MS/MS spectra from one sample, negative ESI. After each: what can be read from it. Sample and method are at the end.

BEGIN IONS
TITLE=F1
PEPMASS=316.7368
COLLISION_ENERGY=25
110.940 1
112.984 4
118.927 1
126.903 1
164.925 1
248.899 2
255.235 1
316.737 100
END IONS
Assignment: Likely inorganic or metal-containing ion. Retention time: 110 s.

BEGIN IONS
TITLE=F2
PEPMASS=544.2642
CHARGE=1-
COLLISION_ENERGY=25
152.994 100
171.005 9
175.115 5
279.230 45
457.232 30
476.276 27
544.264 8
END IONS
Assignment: Tentatively the lipid LPS 20:4 (C26H44NO9P, [M-H]-). Retention time: 111 s.

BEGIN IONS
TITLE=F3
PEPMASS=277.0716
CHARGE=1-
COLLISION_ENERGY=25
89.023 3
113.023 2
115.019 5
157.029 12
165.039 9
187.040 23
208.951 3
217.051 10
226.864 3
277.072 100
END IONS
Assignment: Precursor loses C2H4O2 to 217.051, C6H10O5 to 115.019. Formula: undetermined. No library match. Retention time: 112 s.

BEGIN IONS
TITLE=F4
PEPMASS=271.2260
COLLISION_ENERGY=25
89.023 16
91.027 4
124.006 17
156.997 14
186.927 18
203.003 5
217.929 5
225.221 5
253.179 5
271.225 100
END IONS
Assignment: Best ion formula, uncertain: C16H31O3-. This scan alone may not settle the call. The spectrum may be mixed. Retention time: 112 s.

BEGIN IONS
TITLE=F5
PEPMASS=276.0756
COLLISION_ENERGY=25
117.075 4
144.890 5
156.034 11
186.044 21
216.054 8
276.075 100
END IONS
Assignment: Precursor loses C2H4O2 to 216.054. Fragment formulas: 216.054 C5H16NO4P2-, 186.044 C4H14NO3P2-. Best ion formula, uncertain: C7H20NO6P2-. Retention time: 113 s.

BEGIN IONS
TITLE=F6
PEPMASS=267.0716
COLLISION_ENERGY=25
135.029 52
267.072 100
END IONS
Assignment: Precursor loses C5H8O4 to 135.029. Best ion formula, uncertain: C10H11N4O5-. Retention time: 115 s.
Possible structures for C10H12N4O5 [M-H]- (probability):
  Inosine, O=c1nc[nH]c2c1ncn2C1OC(CO)C(O)C1O: 0.38
  Allopurinol riboside, OCC1OC(n2ncc3c(O)ncnc32)C(O)C1O: 0.03
  none of these: 0.59

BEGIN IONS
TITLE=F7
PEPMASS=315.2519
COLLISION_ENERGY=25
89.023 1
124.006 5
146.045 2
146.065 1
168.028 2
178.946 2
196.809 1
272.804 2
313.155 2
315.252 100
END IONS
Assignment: The ion is C18H35O4-. This scan alone may not settle the call. Retention time: 115 s.

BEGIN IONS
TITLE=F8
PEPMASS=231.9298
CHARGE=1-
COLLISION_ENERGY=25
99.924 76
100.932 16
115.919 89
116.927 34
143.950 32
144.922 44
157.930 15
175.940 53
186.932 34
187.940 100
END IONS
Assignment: Likely inorganic or metal-containing ion. Retention time: 115 s.

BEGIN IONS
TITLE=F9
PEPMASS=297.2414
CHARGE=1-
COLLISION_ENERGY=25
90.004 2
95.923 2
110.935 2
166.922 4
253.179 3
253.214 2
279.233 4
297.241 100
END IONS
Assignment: Best ion formula, uncertain: C18H33O3-. Retention time: 115 s.

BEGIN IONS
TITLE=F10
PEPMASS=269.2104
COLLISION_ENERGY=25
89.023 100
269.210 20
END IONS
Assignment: The ion is C16H29O3-. This scan alone may not settle the call. Some main peaks are unassigned, so the spectrum may be mixed. The spectrum may be mixed. Retention time: 115 s.

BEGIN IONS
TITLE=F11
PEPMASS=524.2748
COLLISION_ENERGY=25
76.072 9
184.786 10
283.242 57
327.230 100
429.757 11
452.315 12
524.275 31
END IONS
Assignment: Fragments: 327.230 C22H31O2-, 283.242 C21H31-. Tentatively the lipid LPE 22:6 (C27H44NO7P, [M-H]-). Retention time: 115 s.

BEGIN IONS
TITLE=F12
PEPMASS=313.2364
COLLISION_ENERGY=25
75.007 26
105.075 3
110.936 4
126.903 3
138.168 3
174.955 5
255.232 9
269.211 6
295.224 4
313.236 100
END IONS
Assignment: Precursor loses H2O to 295.224. C18H33O4-; most likely C18H34O4 as [M-H]-. No structure assigned. Retention time: 116 s.

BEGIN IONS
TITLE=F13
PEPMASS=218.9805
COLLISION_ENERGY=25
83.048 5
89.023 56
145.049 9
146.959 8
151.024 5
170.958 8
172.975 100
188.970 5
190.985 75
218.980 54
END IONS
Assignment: Likely inorganic or metal-containing ion. Retention time: 117 s.

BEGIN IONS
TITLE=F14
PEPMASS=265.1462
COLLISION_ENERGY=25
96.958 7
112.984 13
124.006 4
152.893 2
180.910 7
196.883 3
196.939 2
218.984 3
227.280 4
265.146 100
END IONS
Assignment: Likely inorganic or metal-containing ion. Retention time: 118 s.

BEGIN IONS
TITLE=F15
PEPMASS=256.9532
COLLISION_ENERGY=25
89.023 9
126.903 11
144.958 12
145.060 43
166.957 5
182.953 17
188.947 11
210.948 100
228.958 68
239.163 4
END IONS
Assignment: Likely inorganic or metal-containing ion. The spectrum may be mixed. Retention time: 118 s.

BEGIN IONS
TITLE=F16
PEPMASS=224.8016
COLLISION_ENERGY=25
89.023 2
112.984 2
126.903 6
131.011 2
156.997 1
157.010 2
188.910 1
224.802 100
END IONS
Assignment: Likely inorganic or metal-containing ion. This scan alone may not settle the call. Retention time: 118 s.

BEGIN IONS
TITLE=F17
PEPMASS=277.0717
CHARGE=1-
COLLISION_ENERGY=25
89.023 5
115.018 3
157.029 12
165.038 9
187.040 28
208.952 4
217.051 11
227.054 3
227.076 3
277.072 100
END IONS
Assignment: Precursor loses C2H4O2 to 217.051, C6H10O5 to 115.018. Formula: undetermined. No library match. Retention time: 118 s.

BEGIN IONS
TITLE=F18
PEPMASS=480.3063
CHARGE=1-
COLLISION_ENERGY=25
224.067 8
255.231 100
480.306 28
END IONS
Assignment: C23H47NO7P-; most likely C23H48NO7P as [M-H]-. No structure assigned. Likely class: Glycerophospholipids. Retention time: 119 s.
Possible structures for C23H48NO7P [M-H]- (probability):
  CCCCCCCCCCCCCCCC(=O)OCC(O)COP(=O)(O)OCCN(C)C: 0.30
  none of these: 0.70

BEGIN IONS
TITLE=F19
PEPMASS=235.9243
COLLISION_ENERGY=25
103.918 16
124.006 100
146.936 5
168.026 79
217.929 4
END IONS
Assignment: Likely inorganic or metal-containing ion. This scan alone may not settle the call. The spectrum may be mixed. Retention time: 119 s.

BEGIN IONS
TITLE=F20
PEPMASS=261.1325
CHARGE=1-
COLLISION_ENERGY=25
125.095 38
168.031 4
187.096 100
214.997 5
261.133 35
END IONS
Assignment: Best ion formula, uncertain: C12H21O6-. Retention time: 119 s.

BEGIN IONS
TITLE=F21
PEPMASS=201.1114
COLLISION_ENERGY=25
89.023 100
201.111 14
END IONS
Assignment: Best ion formula, uncertain: C10H17O4-. Some main peaks are unassigned, so the spectrum may be mixed. The spectrum may be mixed. Retention time: 119 s.

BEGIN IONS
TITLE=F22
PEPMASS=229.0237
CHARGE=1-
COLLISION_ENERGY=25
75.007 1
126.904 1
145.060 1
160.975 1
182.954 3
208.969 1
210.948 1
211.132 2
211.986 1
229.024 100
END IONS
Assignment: Likely inorganic or metal-containing ion. Retention time: 120 s.

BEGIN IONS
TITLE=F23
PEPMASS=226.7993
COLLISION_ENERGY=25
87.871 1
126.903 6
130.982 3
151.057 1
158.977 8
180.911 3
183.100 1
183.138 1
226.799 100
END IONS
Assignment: Likely inorganic or metal-containing ion. Retention time: 120 s.

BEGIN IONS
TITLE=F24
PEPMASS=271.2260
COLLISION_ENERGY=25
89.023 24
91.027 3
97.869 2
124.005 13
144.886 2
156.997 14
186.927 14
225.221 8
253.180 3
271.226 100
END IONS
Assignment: Precursor loses CH2O2 to 225.221. The ion is C16H31O3-. Possibly formed in the source. Retention time: 120 s.

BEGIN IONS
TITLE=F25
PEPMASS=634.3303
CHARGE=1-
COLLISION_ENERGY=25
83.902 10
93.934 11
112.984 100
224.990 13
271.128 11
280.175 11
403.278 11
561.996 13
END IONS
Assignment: Best ion formula, uncertain: C30H53NO11P-. Another ion of the same compound would help confirm this. Some main peaks are unassigned, so the spectrum may be mixed. Retention time: 120 s.

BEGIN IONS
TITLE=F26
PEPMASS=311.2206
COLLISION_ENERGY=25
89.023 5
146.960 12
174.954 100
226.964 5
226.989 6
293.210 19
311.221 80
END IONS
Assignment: Precursor loses H2O to 293.210. Best ion formula, uncertain: C18H31O4-. Some main peaks are unassigned, so the spectrum may be mixed. Retention time: 121 s.

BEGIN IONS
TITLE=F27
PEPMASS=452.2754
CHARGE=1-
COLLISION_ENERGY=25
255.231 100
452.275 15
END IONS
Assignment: Tentatively the lipid LPE 16:0 (C21H44NO7P, [M-H]-). Retention time: 122 s.

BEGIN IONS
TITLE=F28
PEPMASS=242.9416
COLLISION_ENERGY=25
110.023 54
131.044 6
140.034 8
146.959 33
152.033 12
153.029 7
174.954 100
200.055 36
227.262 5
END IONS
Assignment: Likely inorganic or metal-containing ion. The spectrum may be mixed. Retention time: 122 s.

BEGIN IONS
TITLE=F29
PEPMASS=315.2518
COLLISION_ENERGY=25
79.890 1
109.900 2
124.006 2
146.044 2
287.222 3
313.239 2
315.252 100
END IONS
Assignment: Best ion formula, uncertain: C18H35O4-. Retention time: 123 s.

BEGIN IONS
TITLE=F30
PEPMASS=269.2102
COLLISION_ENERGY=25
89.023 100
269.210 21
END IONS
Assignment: The ion is C16H29O3-. This scan alone may not settle the call. Some main peaks are unassigned, so the spectrum may be mixed. The spectrum may be mixed. Retention time: 123 s.

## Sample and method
Sample origin: Mus musculus
Acquired on: Thermo Q Exactive Plus Orbitrap
Time: 16 weeks
Genotype: LBP overexpression knock-in (LBP KI/KI)
Material: liver
Treatment: high-fat diet
Method: negative mode, reversed phase C18
Sample: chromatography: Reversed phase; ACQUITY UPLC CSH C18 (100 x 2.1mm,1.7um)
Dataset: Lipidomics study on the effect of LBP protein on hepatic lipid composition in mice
